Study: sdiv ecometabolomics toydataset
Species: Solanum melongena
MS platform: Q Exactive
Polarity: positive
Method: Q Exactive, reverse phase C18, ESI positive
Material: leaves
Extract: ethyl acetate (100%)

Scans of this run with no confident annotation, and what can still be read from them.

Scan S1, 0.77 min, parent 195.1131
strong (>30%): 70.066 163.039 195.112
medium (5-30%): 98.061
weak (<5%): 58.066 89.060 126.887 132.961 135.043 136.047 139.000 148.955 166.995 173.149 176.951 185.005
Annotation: Tentative composition C10H15N2O2+. This ion alone may not settle the call.

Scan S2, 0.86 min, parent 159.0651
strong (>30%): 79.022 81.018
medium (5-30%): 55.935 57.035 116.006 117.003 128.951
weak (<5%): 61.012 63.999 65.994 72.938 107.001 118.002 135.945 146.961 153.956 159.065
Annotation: Losses from the precursor: C6H6 to 81.018. The ion is C7H11O4+. Some main peaks are unassigned, so the spectrum may be mixed.

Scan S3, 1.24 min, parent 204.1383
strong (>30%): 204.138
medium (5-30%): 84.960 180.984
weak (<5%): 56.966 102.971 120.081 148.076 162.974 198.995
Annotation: Likely inorganic or metal-containing ion.

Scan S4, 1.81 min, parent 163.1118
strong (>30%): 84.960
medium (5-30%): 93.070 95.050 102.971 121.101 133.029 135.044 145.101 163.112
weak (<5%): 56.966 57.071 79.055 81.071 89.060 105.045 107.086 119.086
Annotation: The ion is C11H15O+. Some main peaks are unassigned, so the spectrum may be mixed.

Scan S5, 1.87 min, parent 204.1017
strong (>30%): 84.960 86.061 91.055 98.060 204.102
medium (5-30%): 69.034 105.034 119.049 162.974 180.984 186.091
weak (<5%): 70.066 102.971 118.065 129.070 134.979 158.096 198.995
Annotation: Losses from the precursor: H2O to 186.091. Ion C12H14NO2+, likely [M+H]+ of C12H13NO2; structure open.
Chance of each structure: 1-phenacylpyrrolidin-2-one, O=C(CN1CCCC1=O)c1ccccc1 as [M+H]+: 0.27; 4-(phenacylamino)butanoic acid, O=C(O)CCCNCC(=O)c1ccccc1 as [M+H-H2O]+: 0.04; something else: 0.69

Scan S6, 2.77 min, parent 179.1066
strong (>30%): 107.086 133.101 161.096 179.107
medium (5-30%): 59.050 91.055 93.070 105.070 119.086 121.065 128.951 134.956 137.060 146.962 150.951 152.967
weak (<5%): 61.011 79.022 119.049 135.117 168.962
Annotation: Losses from the precursor: H2O to 161.096, CH2O2 to 133.101. The ion is C11H15O2+.
Chance of each structure: Loliolide, CC1(C)CC(O)CC2(C)OC(=O)C=C12 as [M+H-H2O]+: 0.26; Actinidiolide, CC1(C)CC=CC2(C)OC(=O)C=C12 as [M+H]+: 0.14; 4a,7-dimethyl-6,8a-dihydro-5H-chromen-2-one, CC1=CC2OC(=O)C=CC2(C)CC1 as [M+H]+: 0.06; 5,7,7-trimethyl-6,7a-dihydro-1-benzofuran-2-one, CC1=CC2=CC(=O)OC2C(C)(C)C1 as [M+H]+: 0.03; something else: 0.51

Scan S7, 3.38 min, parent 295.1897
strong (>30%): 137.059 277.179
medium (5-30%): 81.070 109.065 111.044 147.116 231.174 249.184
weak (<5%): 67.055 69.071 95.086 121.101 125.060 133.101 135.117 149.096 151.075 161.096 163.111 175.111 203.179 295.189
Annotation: Losses from the precursor: H2O to 277.179. Tentative composition C17H27O4+. This ion alone may not settle the call.

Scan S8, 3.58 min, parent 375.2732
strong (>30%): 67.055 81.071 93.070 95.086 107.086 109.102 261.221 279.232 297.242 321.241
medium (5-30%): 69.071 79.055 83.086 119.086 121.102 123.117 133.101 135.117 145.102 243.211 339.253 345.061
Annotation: Losses from the precursor: 2 H2O to 339.253. Ion C20H39O6+, likely [M+H]+ of C20H38O6; structure open.
